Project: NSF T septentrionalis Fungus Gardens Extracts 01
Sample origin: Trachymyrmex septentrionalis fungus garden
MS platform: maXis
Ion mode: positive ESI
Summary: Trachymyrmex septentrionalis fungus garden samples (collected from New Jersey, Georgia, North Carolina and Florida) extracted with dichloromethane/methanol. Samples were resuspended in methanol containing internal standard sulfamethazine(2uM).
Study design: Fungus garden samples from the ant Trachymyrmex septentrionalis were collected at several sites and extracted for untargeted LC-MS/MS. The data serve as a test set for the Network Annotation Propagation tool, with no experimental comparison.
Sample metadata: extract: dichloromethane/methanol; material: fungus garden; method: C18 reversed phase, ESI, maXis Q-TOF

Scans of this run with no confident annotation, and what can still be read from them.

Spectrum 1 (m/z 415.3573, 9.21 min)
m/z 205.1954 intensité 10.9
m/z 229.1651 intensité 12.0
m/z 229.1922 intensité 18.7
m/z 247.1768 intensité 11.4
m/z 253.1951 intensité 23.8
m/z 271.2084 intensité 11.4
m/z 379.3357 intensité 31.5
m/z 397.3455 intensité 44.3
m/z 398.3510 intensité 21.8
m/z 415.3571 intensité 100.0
Ion formula probably C28H47O2+.

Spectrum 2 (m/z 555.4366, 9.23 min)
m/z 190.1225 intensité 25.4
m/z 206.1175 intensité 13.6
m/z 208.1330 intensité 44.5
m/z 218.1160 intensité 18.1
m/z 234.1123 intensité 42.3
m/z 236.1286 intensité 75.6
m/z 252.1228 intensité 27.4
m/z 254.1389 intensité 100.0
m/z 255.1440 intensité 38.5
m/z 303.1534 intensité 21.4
Ion formula probably C31H59N2O6+. Another ion of the same compound would help confirm this. Confidence 0.68.
Annotated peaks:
303.1534 C13H23N2O6+
254.1389 C13H20NO4+
252.1228 C13H18NO4+
236.1286 C13H18NO3+
234.1123 C13H16NO3+
208.1330 C12H18NO2+
206.1175 C12H16NO2+
190.1225 C12H16NO+

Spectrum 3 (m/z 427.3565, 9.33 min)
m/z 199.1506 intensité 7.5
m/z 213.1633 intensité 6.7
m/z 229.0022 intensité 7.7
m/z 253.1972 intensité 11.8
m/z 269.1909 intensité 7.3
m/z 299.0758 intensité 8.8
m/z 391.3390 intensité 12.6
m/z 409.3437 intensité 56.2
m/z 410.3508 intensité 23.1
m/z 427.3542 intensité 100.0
Ion formula probably C29H47O2+.

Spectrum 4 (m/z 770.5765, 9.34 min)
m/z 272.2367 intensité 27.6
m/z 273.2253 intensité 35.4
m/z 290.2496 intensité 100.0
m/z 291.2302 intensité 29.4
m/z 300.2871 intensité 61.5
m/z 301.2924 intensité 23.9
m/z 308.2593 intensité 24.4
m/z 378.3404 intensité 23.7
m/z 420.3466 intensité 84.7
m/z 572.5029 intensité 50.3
Ion formula probably C43H80NO10+.

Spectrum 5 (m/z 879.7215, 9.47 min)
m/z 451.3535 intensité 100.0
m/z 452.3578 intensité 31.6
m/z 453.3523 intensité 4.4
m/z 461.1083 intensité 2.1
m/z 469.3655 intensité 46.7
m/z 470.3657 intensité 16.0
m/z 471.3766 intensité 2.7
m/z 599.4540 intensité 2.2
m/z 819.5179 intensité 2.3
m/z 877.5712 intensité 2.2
Ion formula probably C58H96NaO4+. Confidence 0.88.
Annotated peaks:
453.3523 C34H45+
451.3535 C29H48NaO2+

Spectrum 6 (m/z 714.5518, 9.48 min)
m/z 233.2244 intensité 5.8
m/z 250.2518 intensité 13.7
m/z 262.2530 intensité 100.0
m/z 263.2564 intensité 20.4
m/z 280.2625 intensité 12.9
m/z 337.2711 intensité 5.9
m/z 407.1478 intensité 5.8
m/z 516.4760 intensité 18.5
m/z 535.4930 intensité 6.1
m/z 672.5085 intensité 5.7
A weak lead: HexCer 34:2;O3, C40H75NO9, [M+H]+. Confidence 0.50.
Annotated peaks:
516.4760 C34H62NO2+
280.2625 C18H34NO+
262.2530 C18H32N+
250.2518 C17H32N+

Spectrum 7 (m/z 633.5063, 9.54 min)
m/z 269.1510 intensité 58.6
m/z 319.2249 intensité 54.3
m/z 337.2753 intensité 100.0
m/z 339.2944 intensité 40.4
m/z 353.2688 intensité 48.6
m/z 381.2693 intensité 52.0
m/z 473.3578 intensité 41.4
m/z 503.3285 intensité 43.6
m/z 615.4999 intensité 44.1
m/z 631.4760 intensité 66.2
Ion formula probably C39H69O6+. A better scan would help confirm this. Much of the strong signal is not assigned to this ion.

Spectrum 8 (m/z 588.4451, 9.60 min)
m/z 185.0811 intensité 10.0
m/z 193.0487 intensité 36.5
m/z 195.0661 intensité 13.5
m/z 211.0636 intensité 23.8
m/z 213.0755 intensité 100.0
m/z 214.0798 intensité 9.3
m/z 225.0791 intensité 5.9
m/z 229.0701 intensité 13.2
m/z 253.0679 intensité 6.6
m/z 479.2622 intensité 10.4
Ion formula probably C32H62NO8+. Another ion of the same compound would help confirm this. Confidence 0.73.
Annotated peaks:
229.0701 C10H13O6+
213.0755 C10H13O5+
193.0487 C10H9O4+
185.0811 C9H13O4+

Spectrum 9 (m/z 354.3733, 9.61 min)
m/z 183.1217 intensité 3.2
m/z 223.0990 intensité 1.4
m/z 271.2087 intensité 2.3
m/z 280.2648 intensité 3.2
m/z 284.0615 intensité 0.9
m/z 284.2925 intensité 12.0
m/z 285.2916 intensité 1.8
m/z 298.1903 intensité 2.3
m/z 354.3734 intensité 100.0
Ion formula C23H48NO+; adduct and structure open. A better scan would help confirm this.

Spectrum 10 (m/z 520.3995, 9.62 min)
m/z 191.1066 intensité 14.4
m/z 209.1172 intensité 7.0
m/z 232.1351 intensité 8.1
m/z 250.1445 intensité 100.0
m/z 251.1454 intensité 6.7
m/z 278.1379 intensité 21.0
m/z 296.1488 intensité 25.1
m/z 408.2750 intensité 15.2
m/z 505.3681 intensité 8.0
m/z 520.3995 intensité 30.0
Ion formula probably C31H54NO5+. A better scan would help confirm this. Confidence 0.76.
Annotated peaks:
520.3995 precursor
408.2750 C23H38NO5+
296.1488 C15H22NO5+
278.1379 C15H20NO4+
250.1445 C14H20NO3+
209.1172 C12H17O3+
191.1066 C12H15O2+

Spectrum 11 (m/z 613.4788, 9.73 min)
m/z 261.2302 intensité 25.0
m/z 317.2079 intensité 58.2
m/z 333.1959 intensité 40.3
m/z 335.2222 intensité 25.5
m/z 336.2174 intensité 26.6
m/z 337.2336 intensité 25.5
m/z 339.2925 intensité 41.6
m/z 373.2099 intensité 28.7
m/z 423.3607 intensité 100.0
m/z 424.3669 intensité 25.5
Ion formula probably C39H65O5+. A better scan would help confirm this. Much of the strong signal is not assigned to this ion.

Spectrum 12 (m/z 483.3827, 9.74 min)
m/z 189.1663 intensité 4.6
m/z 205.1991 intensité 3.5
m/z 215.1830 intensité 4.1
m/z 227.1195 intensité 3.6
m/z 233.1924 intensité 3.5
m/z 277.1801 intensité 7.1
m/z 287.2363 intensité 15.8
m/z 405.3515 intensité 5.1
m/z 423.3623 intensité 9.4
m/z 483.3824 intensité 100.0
Ion formula C32H51O3+; adduct and structure open.

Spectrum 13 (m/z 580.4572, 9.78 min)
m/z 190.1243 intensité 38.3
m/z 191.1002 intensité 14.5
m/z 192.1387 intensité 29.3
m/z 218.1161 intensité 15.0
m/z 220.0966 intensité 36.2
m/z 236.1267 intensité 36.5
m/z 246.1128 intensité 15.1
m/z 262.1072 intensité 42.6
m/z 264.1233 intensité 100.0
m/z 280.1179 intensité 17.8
Ion formula probably C34H62NO6+. Another ion of the same compound would help confirm this. Confidence 0.74.
Annotated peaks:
280.1179 C14H18NO5+
264.1233 C14H18NO4+
262.1072 C14H16NO4+
246.1128 C14H16NO3+
220.0966 C12H14NO3+
192.1387 C12H18NO+

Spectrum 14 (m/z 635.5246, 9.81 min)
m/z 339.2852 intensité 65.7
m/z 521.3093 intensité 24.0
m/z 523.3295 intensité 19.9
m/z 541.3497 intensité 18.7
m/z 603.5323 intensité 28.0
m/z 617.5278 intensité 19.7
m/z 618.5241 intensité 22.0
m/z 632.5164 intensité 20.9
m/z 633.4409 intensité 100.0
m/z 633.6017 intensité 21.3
Ion formula probably C39H71O6+. Much of the strong signal is not assigned to this ion.

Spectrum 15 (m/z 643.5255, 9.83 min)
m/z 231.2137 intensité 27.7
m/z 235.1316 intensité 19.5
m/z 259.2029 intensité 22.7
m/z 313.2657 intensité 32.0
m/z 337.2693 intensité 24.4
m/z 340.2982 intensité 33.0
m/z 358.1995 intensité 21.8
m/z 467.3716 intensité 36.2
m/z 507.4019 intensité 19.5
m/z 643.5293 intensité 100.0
Ion formula probably C41H71O5+. A better scan would help confirm this.

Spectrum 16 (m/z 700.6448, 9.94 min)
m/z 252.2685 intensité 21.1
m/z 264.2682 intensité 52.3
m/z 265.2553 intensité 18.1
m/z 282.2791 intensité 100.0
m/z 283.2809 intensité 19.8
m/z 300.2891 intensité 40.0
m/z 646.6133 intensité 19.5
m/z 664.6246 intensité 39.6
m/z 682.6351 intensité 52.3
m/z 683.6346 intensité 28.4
Likely formula C42H85NO6 ([M+H]+, ion C42H86NO6+). Confidence 0.98.
Annotated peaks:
682.6351 C42H84NO5+ (H2O lost)
664.6246 C42H82NO4+ (2 H2O lost)
646.6133 C42H80NO3+ (3 H2O lost)
300.2891 C18H38NO2+
282.2791 C18H36NO+
264.2682 C18H34N+
252.2685 C17H34N+

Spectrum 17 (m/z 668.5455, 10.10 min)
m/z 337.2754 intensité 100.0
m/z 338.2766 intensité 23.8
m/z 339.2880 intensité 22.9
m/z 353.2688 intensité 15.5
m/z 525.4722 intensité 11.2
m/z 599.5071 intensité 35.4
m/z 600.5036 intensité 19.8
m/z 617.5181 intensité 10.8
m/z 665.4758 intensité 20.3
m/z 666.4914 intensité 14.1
Ion formula probably C39H74NO7+. Confidence 0.84.
Annotated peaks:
353.2688 C21H37O4+
339.2880 C21H39O3+
337.2754 C24H35N+•

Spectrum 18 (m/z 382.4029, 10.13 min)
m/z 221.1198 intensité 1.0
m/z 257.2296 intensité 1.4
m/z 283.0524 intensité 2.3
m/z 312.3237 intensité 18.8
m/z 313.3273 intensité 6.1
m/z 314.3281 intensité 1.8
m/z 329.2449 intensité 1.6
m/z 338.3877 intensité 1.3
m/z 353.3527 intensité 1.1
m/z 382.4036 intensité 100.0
Ion formula probably C25H52NO+. A better scan would help confirm this.

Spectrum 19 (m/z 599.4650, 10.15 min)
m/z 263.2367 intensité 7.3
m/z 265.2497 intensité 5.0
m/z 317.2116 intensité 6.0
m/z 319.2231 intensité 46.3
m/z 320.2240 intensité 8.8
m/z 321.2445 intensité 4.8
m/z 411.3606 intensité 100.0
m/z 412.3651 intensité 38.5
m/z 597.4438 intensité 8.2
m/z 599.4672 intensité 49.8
Ion formula probably C38H63O5+. A better scan would help confirm this. Confidence 0.80.
Annotated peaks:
599.4672 precursor
411.3606 C29H47O+
317.2116 C20H29O3+
263.2367 C18H31O+

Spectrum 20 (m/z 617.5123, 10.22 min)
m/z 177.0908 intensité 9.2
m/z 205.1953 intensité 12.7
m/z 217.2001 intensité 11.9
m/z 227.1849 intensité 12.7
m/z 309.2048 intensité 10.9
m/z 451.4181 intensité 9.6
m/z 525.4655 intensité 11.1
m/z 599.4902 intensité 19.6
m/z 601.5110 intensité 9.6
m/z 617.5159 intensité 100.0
Ion formula probably C39H69O5+.

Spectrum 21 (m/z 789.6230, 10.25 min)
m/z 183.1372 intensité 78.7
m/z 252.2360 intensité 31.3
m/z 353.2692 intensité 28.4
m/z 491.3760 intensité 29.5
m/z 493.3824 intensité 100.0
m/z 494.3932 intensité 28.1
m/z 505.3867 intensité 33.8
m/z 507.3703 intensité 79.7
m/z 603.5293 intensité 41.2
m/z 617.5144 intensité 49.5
Ion formula probably C48H85O8+.

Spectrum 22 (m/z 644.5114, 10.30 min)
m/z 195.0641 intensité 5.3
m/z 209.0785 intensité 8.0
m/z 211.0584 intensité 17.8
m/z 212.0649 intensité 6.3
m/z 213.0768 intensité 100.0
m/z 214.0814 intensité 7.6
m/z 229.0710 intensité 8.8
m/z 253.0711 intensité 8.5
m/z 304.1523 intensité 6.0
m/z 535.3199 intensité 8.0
Ion formula probably C36H70NO8+. A better scan would help confirm this.

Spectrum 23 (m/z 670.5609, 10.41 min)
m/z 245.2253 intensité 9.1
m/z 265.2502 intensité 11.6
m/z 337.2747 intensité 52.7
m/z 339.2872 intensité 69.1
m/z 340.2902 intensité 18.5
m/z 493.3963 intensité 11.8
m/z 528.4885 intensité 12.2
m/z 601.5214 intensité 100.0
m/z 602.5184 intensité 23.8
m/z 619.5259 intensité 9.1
Ion formula C39H76NO7+; adduct and structure open.

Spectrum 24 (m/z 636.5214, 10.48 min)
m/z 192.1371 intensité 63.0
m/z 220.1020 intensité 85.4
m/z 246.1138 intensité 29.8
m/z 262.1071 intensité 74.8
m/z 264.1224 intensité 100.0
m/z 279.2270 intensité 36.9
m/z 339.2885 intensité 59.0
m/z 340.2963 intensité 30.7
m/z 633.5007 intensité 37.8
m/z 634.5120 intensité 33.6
Ion formula probably C38H70NO6+. A better scan would help confirm this.

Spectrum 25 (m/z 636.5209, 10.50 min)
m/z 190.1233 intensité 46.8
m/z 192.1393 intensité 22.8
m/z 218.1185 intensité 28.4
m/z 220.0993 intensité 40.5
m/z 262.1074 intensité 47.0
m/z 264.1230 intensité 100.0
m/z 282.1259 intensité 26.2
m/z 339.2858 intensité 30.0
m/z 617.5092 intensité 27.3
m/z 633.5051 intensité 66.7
Ion formula probably C38H70NO6+. A better scan would help confirm this.

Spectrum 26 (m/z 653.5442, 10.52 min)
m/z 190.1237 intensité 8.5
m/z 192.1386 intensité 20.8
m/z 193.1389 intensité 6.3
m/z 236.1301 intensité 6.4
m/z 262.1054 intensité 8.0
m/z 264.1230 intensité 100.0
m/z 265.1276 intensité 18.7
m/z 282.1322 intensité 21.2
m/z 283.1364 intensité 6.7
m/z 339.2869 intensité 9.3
Ion formula probably C38H73N2O6+. Another ion of the same compound would help confirm this. Confidence 0.61.
Annotated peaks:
282.1322 C14H20NO5+
264.1230 C14H18NO4+
192.1386 C12H18NO+

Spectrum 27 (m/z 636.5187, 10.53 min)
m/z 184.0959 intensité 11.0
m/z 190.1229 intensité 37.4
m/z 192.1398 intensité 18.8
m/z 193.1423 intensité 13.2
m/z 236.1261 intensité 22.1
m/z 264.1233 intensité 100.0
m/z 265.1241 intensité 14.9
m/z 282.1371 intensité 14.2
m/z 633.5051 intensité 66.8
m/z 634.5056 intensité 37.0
Ion formula probably C38H70NO6+. Confidence 0.80.
Annotated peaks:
264.1233 C14H18NO4+
193.1423 C9H21O4+
190.1229 C12H16NO+
184.0959 C9H14NO3+

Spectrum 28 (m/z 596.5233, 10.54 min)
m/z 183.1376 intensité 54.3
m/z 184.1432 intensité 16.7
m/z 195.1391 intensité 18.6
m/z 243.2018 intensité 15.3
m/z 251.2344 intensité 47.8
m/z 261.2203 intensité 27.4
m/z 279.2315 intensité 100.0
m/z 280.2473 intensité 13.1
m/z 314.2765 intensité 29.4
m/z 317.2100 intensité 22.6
Ion formula probably C36H70NO5+.
Annotated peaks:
317.2100 C20H29O3+
279.2315 C18H31O2+
261.2203 C18H29O+
183.1376 C11H19O2+

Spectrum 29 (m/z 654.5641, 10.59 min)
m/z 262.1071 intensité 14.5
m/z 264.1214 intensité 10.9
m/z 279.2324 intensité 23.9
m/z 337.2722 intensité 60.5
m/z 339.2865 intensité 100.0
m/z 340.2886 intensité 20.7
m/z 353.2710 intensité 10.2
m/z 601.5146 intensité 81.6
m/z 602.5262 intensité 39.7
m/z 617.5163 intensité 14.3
Ion formula probably C39H76NO6+. A better scan would help confirm this.

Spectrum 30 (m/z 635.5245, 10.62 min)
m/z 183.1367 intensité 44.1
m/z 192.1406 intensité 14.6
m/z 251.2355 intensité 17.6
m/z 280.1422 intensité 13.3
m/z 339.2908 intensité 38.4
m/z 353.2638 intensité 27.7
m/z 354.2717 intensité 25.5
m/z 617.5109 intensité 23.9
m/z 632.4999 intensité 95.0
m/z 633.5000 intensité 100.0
Ion formula C39H71O6+; adduct and structure open.
